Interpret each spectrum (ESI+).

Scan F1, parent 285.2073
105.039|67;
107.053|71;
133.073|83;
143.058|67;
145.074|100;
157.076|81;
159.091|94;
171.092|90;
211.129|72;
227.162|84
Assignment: By mass alone: 171.092 C11H11N2+, 157.076 C10H9N2+. Retention time: 254 s.

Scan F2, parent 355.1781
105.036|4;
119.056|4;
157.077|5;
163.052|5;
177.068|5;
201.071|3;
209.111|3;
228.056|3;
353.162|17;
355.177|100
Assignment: By mass alone: 157.077 C10H9N2+. Retention time: 263 s.

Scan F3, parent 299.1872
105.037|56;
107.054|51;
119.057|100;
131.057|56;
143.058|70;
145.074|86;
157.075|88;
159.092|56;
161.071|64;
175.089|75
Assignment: No confident match or formula. Retention time: 258 s.

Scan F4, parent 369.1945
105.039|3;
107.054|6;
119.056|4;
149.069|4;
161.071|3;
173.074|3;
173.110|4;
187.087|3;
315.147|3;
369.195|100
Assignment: Unknown. Retention time: 277 s.

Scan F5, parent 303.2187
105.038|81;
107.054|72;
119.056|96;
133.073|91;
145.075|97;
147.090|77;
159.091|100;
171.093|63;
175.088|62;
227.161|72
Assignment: Not annotated. Retention time: 257 s.

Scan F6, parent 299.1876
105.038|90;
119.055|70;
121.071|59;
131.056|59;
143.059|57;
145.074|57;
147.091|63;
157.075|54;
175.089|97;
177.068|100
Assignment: By mass alone: 157.075 C10H9N2+. Retention time: 259 s.

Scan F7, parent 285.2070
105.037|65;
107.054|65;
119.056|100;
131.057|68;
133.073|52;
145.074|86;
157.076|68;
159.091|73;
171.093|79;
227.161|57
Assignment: By mass alone: 157.076 C10H9N2+. Retention time: 262 s.

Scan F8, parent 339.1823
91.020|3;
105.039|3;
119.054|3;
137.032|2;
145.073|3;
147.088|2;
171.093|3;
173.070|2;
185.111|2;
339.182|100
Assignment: Tentative composition C19H23N4O2+. This scan alone may not settle the call. Retention time: 276 s.

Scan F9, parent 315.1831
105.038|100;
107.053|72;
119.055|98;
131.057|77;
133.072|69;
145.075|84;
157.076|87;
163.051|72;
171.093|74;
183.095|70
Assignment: By mass alone: 157.076 C10H9N2+. Retention time: 267 s.

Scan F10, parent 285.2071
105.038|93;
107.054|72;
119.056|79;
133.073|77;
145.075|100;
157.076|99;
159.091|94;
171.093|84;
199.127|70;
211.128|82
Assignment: By mass alone: 157.076 C10H9N2+. Retention time: 269 s.

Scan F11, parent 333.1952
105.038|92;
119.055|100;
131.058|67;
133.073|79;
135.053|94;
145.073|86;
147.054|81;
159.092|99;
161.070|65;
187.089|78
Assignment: No annotation. Retention time: 262 s.

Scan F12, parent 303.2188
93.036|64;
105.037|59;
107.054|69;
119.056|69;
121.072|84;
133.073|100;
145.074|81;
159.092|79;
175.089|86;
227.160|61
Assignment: Not annotated. Retention time: 259 s.

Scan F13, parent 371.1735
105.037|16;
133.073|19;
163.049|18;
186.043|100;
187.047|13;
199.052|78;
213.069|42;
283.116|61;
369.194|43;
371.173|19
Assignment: Unknown. Retention time: 268 s.

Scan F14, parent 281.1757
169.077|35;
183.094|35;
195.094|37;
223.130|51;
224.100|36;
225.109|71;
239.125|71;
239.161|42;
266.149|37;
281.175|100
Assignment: Unassigned. Retention time: 278 s.

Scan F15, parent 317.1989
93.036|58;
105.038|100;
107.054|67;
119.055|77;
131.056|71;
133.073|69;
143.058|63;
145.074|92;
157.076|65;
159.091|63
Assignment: By mass alone: 157.076 C10H9N2+. Retention time: 253 s.

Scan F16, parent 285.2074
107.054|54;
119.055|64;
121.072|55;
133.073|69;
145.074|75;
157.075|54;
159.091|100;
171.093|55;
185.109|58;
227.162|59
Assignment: Unknown. Retention time: 257 s.

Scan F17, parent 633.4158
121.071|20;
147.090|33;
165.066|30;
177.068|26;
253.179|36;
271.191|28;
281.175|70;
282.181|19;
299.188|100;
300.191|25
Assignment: The ion is C40H57O6+. This ion alone may not settle the call. Retention time: 278 s.

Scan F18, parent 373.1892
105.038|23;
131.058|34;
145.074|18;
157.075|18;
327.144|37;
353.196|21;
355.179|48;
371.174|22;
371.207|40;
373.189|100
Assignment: By mass alone: 157.075 C10H9N2+. Retention time: 254 s.

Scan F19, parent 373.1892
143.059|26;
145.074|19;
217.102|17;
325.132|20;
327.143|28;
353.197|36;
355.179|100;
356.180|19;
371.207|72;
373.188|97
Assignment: Precursor loses H2O to 355.179. Retention time: 253 s.

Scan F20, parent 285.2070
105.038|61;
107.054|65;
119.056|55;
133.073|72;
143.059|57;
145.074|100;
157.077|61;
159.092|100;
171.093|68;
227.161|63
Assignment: Not annotated. Retention time: 264 s.

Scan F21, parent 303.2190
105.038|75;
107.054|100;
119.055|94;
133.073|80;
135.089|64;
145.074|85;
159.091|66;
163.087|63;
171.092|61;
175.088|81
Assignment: By mass alone: 171.092 C11H11N2+. Retention time: 262 s.

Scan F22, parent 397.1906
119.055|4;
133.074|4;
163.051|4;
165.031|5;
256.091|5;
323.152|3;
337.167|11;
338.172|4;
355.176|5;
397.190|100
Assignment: No confident match or formula. Retention time: 255 s.

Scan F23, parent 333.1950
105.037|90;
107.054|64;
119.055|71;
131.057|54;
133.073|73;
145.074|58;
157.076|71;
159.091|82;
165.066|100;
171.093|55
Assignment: By mass alone: 157.076 C10H9N2+. Retention time: 279 s.

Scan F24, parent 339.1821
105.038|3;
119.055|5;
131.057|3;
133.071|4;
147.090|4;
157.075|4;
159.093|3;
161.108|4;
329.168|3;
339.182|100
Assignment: Tentative composition C19H23N4O2+. This scan alone may not settle the call. Retention time: 273 s.

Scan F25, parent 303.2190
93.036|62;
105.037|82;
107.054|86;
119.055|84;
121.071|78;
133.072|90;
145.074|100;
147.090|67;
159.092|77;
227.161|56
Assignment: Unknown. Retention time: 254 s.

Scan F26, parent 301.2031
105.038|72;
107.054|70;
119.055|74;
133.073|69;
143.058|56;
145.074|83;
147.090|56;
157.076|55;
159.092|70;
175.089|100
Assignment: By mass alone: 157.076 C10H9N2+. Retention time: 268 s.

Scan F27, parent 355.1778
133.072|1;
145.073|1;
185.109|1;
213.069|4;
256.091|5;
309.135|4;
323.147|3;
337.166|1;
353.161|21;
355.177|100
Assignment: Precursor loses C2H6O to 309.135. Ranked ion formulas (unconfirmed): C17H28N2O4P+ 0.17; C19H23N4O3+ 0.11. Retention time: 258 s.

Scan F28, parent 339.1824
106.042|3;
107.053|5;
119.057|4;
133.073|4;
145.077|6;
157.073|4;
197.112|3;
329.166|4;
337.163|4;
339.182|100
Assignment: Tentative composition C19H23N4O2+. This scan alone may not settle the call. Retention time: 275 s.

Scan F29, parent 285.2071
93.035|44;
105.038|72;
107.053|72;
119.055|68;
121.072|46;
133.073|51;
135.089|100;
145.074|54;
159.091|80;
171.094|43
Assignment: Not annotated. Retention time: 259 s.

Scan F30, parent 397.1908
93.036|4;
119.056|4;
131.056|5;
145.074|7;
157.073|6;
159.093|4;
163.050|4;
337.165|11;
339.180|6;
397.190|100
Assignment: Unassigned. Retention time: 257 s.

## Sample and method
Species: Sarcophyton glaucum
Instrument: maXis
Study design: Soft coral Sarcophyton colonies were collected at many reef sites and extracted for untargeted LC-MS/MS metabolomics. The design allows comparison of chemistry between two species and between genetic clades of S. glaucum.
Sample metadata: genotype: clade D; extract: dichloromethane-methanol (1:1); method: C18 reverse phase, ESI positive, maXis; material: soft coral tissue, dried; latitude and longitude as deposited: 7.70 N, 134.56 E
Dataset: Sarcophyton coral samples from Palau
